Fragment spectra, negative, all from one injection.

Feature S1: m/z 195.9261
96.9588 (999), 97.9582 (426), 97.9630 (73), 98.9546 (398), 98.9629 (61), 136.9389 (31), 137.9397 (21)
Reads as inorganic or metal-containing ion. Eluted at 889 s. Energy setting: 35.

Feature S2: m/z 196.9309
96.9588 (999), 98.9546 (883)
Reads as inorganic or metal-containing ion. The spectrum may be mixed. Eluted at 889 s. Energy setting: 35.

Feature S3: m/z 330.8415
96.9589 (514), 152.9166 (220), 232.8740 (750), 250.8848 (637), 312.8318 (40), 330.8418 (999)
Reads as inorganic or metal-containing ion. Eluted at 890 s. Energy setting: 35.

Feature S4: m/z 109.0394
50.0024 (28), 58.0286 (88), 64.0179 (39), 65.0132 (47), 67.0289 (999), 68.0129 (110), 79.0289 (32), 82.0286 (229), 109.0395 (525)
Precursor loses HCN to 82.0286, C2H2O to 67.0289. Eluted at 893 s. Energy setting: 35.

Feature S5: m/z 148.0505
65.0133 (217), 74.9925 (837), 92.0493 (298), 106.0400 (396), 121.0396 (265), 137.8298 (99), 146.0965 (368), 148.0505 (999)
Precursor loses HCN to 121.0396, C2H2O to 106.0400. Eluted at 895 s. Energy setting: 35.

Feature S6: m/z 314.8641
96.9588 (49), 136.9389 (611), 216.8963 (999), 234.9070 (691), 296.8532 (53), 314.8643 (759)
Reads as inorganic or metal-containing ion. Eluted at 898 s. Energy setting: 35.

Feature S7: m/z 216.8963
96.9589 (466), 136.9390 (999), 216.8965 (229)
Reads as inorganic or metal-containing ion. Eluted at 899 s. Energy setting: 35.

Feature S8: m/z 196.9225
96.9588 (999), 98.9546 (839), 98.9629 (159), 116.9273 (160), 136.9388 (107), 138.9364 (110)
Reads as inorganic or metal-containing ion. Eluted at 899 s. Energy setting: 35.

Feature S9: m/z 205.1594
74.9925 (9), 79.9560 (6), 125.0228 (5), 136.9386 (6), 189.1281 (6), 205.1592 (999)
Tentative composition C14H21O-. Eluted at 900 s. Energy setting: 35.

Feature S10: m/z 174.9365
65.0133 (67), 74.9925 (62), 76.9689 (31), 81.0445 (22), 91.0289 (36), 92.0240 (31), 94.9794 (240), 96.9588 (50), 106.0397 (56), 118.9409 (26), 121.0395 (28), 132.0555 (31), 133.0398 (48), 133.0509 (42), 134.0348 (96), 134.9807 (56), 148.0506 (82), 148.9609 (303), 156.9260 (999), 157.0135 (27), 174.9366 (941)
Reads as inorganic or metal-containing ion. Eluted at 901 s. Energy setting: 35.

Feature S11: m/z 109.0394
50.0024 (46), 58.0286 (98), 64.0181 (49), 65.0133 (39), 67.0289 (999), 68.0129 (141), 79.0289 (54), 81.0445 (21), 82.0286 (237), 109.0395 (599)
Precursor loses HCN to 82.0286, C2H2O to 67.0289. Eluted at 904 s. Energy setting: 35.

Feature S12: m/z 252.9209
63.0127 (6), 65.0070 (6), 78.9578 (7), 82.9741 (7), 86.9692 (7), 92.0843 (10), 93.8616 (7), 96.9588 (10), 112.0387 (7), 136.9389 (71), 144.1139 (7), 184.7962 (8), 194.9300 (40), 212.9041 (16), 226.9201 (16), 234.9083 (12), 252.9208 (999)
Reads as inorganic or metal-containing ion. Eluted at 905 s. Energy setting: 35.

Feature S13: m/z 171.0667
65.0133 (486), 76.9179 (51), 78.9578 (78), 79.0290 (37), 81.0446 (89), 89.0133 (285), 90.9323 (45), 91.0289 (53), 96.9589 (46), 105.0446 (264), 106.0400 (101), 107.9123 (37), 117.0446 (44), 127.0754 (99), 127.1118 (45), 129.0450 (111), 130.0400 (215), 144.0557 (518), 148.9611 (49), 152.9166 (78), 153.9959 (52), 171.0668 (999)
Tentative composition C9H7N4-. This spectrum alone may not be enough to confirm it. Eluted at 905 s. Energy setting: 35.

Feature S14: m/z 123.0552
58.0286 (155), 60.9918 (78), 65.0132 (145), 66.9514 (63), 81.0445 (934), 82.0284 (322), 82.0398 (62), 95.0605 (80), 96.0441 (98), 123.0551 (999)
Precursor loses HCN to 96.0441, C2H2O to 81.0445. Eluted at 912 s. Energy setting: 35.

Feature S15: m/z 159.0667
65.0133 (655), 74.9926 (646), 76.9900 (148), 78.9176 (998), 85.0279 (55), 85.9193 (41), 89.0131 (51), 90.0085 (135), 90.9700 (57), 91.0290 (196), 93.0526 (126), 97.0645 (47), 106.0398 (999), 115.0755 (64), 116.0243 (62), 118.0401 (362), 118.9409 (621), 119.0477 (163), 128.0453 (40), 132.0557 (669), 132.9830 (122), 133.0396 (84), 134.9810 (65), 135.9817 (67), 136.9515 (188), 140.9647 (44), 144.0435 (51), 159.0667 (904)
Tentative composition C8H7N4-. This spectrum alone may not be enough to confirm it. Eluted at 914 s. Energy setting: 35.

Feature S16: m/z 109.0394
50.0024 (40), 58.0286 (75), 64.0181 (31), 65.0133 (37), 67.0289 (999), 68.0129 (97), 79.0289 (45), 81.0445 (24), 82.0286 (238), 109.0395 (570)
Precursor loses HCN to 82.0286, C2H2O to 67.0289. Eluted at 915 s. Energy setting: 35.

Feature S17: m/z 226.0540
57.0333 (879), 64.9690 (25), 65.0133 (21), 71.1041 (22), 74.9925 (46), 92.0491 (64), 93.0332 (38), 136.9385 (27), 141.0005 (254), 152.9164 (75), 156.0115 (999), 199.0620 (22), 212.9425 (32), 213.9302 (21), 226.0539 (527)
Tentative composition C10H12NO3S-. This spectrum alone may not be enough to confirm it. Eluted at 915 s. Energy setting: 35.

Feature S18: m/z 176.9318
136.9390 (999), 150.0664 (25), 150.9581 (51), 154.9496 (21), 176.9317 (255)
Reads as inorganic or metal-containing ion. Eluted at 920 s. Energy setting: 35.

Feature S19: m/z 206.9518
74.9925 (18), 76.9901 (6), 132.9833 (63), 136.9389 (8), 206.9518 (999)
Reads as inorganic or metal-containing ion. Eluted at 921 s. Energy setting: 35.

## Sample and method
Acquired on: Q Exactive
Sample: time: 12 hours; latitude and longitude as deposited: 48.15 N, 123.01 W; material: marine particulate matter on filter; dose: 90 nM; setting: Puget Sound seawater, 8 m depth, summer; treatment: 13C7,15N-labelled homarine; method: HILIC negative mode DDA
Study: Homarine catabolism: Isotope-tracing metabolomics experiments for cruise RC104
